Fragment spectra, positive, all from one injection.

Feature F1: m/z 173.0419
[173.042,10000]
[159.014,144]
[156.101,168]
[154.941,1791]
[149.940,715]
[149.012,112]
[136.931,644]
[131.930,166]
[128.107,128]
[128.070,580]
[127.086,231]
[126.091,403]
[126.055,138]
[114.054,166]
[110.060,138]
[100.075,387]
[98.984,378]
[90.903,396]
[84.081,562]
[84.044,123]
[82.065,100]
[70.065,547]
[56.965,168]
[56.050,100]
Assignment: Unknown. It comes off at 0.3 min.

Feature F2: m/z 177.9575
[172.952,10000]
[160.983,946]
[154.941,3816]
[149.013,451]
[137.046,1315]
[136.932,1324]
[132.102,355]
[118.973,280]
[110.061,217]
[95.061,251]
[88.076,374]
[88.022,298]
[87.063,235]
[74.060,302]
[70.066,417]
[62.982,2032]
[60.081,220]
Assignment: Reads as inorganic or metal-containing ion. A better scan would help confirm this. It comes off at 0.3 min.

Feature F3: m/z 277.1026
[277.101,3101] precursor
[260.076,1047] C10H14NO7+ loss of NH3
[259.129,353]
[258.136,338]
[242.066,345]
[231.137,376]
[214.071,1768] C9H12NO5+ loss of CH5NO2
[197.951,287]
[170.081,272]
[168.066,652] C8H10NO3+
[164.930,1231]
[161.092,660] C6H13N2O3+
[148.060,9038] C5H10NO4+
[148.004,1255]
[147.113,347]
[147.076,375]
[132.901,285]
[130.086,1312] C6H12NO2+
[130.050,8398] C5H8NO3+
[102.091,239]
[102.055,3501] C4H8NO2+
[98.060,264]
[84.081,4553] C5H10N+
[84.044,10000] C4H6NO+
[82.065,294]
[72.081,345]
[70.065,493] C4H8N+
Assignment: Likely .gamma.-Glutamyl-L-glutamic Acid, NC(CCC(=O)NC(CCC(=O)O)C(=O)O)C(=O)O (C10H16N2O7, [M+H]+). It comes off at 0.3 min.
Chance of each structure for C10H16N2O7 [M+H]+: .gamma.-Glutamyl-L-glutamic Acid, NC(CCC(=O)NC(CCC(=O)O)C(=O)O)C(=O)O 0.80; Glu-glu, NC(CCC(=O)O)C(=O)NC(CCC(=O)O)C(=O)O 0.05; none of these 0.15

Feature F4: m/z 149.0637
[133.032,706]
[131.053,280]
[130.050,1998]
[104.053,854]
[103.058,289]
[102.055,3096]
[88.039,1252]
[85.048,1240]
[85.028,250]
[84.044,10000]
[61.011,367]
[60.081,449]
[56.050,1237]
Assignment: C5H9NO4, seen as [M+H]+; assigned to glutamic acid, NC(CCC(=O)O)C(=O)O. Likely class: Carboxylic acids and derivatives. What was isolated is the M+1 isotope of that ion. It comes off at 0.3 min.

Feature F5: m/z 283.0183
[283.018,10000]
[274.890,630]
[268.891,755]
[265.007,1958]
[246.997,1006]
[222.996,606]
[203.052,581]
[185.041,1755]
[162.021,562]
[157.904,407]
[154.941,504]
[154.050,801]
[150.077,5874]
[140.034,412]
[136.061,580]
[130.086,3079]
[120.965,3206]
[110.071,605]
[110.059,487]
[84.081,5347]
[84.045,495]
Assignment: Losses from the precursor: H2O to 265.007, 2 H2O to 246.997, H3PO4 to 185.041, C6H10O5 to 120.965. Small ions: 140.034 C6H6NO3+. It comes off at 0.3 min.

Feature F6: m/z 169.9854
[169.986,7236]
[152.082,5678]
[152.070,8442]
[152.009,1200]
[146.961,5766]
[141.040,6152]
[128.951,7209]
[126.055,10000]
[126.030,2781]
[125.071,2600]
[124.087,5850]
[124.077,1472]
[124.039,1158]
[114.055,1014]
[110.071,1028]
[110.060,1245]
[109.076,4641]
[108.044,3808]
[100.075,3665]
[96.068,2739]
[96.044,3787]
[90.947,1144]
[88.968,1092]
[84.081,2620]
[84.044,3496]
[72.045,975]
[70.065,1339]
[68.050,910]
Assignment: No annotation. It comes off at 0.3 min.

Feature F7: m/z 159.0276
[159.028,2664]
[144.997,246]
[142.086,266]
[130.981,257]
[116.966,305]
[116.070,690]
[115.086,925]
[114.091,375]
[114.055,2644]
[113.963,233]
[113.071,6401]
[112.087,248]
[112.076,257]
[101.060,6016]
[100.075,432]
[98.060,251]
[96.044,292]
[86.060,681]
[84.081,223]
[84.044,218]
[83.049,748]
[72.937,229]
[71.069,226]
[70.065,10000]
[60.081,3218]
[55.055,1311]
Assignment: Ion formula probably C5H4N4NaO+. May be an in-source fragment. Much of the strong signal is not assigned to this ion. It comes off at 0.3 min.

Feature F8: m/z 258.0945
[258.093,8652] precursor
[240.085,328]
[184.074,648]
[125.000,970]
[104.107,10000] C5H14NO+
[96.044,1226] C5H6NO+
[86.096,784] C5H12N+
[84.081,766] C5H10N+
[84.044,451] C4H6NO+
[70.065,406] C4H8N+
[60.081,322]
Assignment: Ion formula probably C9H17NNaO6+. This ion alone may not settle the call. It comes off at 0.4 min.

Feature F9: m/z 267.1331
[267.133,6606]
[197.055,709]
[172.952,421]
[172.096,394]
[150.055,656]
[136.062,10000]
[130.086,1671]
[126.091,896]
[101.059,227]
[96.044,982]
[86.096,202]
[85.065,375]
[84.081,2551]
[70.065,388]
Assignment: Ion formula C13H19N2O4+; adduct and structure open. This ion alone may not settle the call. It comes off at 0.4 min.

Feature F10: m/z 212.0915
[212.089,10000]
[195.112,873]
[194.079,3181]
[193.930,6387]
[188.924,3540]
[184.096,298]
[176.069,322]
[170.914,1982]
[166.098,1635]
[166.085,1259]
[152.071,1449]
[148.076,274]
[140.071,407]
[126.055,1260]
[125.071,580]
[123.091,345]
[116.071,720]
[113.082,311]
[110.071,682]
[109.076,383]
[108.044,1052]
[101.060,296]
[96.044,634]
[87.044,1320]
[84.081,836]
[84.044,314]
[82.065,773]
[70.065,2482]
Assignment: Losses from the precursor: CH2O2 to 166.085, C2H4O2 to 152.071. Small ions: 152.071 C8H10NO2+, 140.071 C7H10NO2+, 126.055 C6H8NO2+, 116.071 C5H10NO2+, 110.071 C5H8N3+, 109.076 C6H9N2+, 108.044 C6H6NO+, 96.044 C5H6NO+, 87.044 C4H7O2+, 84.081 C5H10N+, 82.065 C5H8N+, 70.065 C4H8N+. It comes off at 0.4 min.

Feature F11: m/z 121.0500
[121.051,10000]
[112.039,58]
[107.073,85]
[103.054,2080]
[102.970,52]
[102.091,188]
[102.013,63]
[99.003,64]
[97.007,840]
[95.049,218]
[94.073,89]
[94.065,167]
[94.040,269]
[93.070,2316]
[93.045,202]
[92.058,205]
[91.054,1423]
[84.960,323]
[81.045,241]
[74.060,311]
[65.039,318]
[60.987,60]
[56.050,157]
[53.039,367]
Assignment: Losses from the precursor: HCN to 94.040. Small ions: 94.040 C4H4N3+, 93.045 C5H5N2+, 56.050 C3H6N+, 53.039 C4H5+. It comes off at 0.4 min.

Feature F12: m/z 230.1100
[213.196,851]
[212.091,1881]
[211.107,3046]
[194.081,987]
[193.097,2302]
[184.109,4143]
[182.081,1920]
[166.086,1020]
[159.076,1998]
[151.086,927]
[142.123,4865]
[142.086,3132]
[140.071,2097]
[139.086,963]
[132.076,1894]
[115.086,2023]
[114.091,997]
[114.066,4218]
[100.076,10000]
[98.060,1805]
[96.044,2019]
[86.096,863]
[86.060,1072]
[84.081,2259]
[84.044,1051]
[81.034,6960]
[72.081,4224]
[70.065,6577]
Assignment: Small ions: 115.086 C5H11N2O+, 100.076 C5H10NO+, 86.060 C4H8NO+, 72.081 C4H10N+, 70.065 C4H8N+. It comes off at 0.4 min.

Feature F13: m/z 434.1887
[434.188,10000] precursor
[417.167,182]
[416.179,784] C17H30N5O3S2+ loss of H2O
[392.177,383] C15H30N5O3S2+ loss of C2H2O
[375.153,207]
[374.166,455]
[323.157,1307] C12H27N4O2S2+
[306.129,859] C12H24N3O2S2+
[272.142,339] C12H22N3O2S+
[266.099,337] C9H20N3O2S2+
[257.197,479] C12H25N4O2+
[240.170,497] C12H22N3O2+
[235.057,501]
[201.069,2725]
[200.085,347] C8H14N3OS+
[198.159,190] C10H20N3O+
[183.112,700] C9H15N2O2+
[170.100,179]
[169.097,4583] C8H13N2O2+
[159.058,422] C6H11N2OS+
[151.086,496] C8H11N2O+
[129.138,357] C7H17N2+
[127.086,2208] C6H11N2O+
[112.112,360] C7H14N+
[112.039,699] C5H6NO2+
[84.081,484] C5H10N+
[72.081,2280] C4H10N+
[70.065,743] C4H8N+
Assignment: C17H32N5O4S2+; most likely C17H31N5O4S2 as [M+H]+. No structure assigned. It comes off at 0.4 min.

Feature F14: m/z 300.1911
[300.191,10000] precursor
[282.133,139]
[256.199,126]
[256.173,619]
[255.170,5352] C13H23N2O3+ loss of CH3NO
[237.159,914] C13H21N2O2+ loss of CH5NO2
[200.091,146]
[171.112,554] C8H15N2O2+
[157.097,478] C7H13N2O2+
[154.086,110]
[144.102,352] C7H14NO2+
[138.091,151]
[136.076,123]
[130.086,135]
[128.070,131]
[126.091,284] C7H12NO+
[122.096,118]
[121.064,249] C8H9O+
[116.070,111]
[114.066,436] C4H8N3O+
[112.112,265] C7H14N+
[101.059,296] C5H9O2+
[98.096,119]
[86.096,309] C5H12N+
[84.081,995] C5H10N+
[70.065,396] C4H8N+
[55.055,141]
Assignment: Ion formula probably C14H26N3O4+. This ion alone may not settle the call. It comes off at 0.4 min.

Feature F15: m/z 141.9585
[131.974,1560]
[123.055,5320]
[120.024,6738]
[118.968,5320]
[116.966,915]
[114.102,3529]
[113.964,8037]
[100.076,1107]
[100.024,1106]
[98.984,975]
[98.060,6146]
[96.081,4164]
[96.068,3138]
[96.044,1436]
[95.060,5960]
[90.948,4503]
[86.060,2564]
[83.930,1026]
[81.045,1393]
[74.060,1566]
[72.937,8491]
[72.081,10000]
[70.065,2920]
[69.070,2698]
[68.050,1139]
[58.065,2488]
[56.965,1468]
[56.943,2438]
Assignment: Likely iron adduct ion: FeC3H4NO2+. A better scan would help confirm this. It comes off at 0.4 min.

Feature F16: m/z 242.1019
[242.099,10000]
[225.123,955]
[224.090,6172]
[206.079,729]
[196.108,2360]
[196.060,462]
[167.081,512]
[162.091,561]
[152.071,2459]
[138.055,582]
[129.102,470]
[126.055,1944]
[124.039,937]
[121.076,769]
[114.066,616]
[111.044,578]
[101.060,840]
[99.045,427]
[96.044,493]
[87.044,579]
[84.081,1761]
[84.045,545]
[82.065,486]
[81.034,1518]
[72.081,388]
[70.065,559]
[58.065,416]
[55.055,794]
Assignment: Small ions: 152.071 C8H10NO2+, 138.055 C7H8NO2+, 126.055 C6H8NO2+, 124.039 C6H6NO2+, 121.076 C7H9N2+, 114.066 C4H8N3O+, 101.060 C5H9O2+, 96.044 C5H6NO+, 87.044 C4H7O2+, 84.081 C5H10N+, 84.045 C4H6NO+, 82.065 C5H8N+, 81.034 C5H5O+, 72.081 C4H10N+, 70.065 C4H8N+, 58.065 C3H8N+, 55.055 C4H7+. It comes off at 0.4 min.

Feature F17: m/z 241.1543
[241.154,10000] precursor
[224.089,1591]
[224.057,400]
[223.109,266]
[223.072,251]
[195.111,271]
[177.102,316] C10H13N2O+ loss of C2H8O2
[172.952,242]
[162.091,275] C10H12NO+ loss of C2H9NO2
[160.076,275] C10H10NO+ loss of C2H11NO2
[152.071,291] C8H10NO2+ loss of C4H11NO
[140.071,975] C7H10NO2+
[140.034,293] C6H6NO3+
[128.071,341] C6H10NO2+
[126.054,335] C6H8NO2+
[124.038,256] C6H6NO2+
[122.163,228]
[121.065,326] C8H9O+
[114.067,349]
[111.044,229] C6H7O2+
[101.060,898] C5H9O2+
[84.081,1943] C5H10N+
[84.044,385] C4H6NO+
[82.065,415] C5H8N+
[72.081,964] C4H10N+
[70.065,551] C4H8N+
[58.066,355] C3H8N+
[55.055,365] C4H7+
Assignment: Ion formula probably C12H21N2O3+. A better scan would help confirm this. It comes off at 0.4 min.

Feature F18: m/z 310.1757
[310.178,4114] precursor
[247.108,643] C13H15N2O3+ loss of C2H9NO
[213.123,9434] C10H17N2O3+ loss of C5H7NO
[210.073,576]
[195.112,1216] C10H15N2O2+
[144.836,581]
[136.076,946] C8H10NO+
[131.897,491]
[130.087,661] C6H12NO2+
[126.055,1170] C6H8NO2+
[116.071,2444] C5H10NO2+
[101.060,589] C5H9O2+
[98.060,2258] C5H8NO+
[84.081,4224] C5H10N+
[70.065,10000] C4H8N+
[51.033,425]
Assignment: Likely Pro-Pro-Pro, O=C(O)C1CCCN1C(=O)C1CCCN1C(=O)C1CCCN1 or a close isomer (C15H23N3O4, [M+H]+). It comes off at 0.4 min.
Chance of each structure for C15H23N3O4 [M+H]+: Pro-Pro-Pro, O=C(O)C1CCCN1C(=O)C1CCCN1C(=O)C1CCCN1 0.77; none of these 0.23

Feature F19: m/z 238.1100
[238.107,10000] precursor
[224.091,610] C11H14NO4+ loss of CH2
[221.128,826]
[220.096,3523] C12H14NO3+ loss of H2O
[192.102,758] C11H14NO2+ loss of CH2O2
[192.087,771]
[190.963,529]
[176.071,2380] C10H10NO2+ loss of C2H6O2
[164.937,472]
[152.070,724] C8H10NO2+ loss of C4H6O2
[150.055,2686] C8H8NO2+ loss of C4H8O2
[138.054,682] C7H8NO2+
[132.081,980] C9H10N+
[125.071,591]
[120.144,444]
[101.107,3740]
[101.059,798] C5H9O2+
[96.044,723] C5H6NO+
[87.044,503] C4H7O2+
[86.096,464] C5H12N+
[84.081,2103] C5H10N+
[83.049,602] C5H7O+
[72.081,3660] C4H10N+
[70.065,421] C4H8N+
[58.066,7290] C3H8N+
[55.055,837] C4H7+
Assignment: Ion formula probably C12H16NO4+. It comes off at 0.4 min.

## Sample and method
Organism or sample type: Rattus
Instrument: Q Exactive
Preparation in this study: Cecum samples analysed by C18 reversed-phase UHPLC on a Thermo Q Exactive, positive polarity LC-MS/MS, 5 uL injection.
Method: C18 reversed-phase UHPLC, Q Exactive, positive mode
Material: cecum
Study: SEED - Rat Cecum
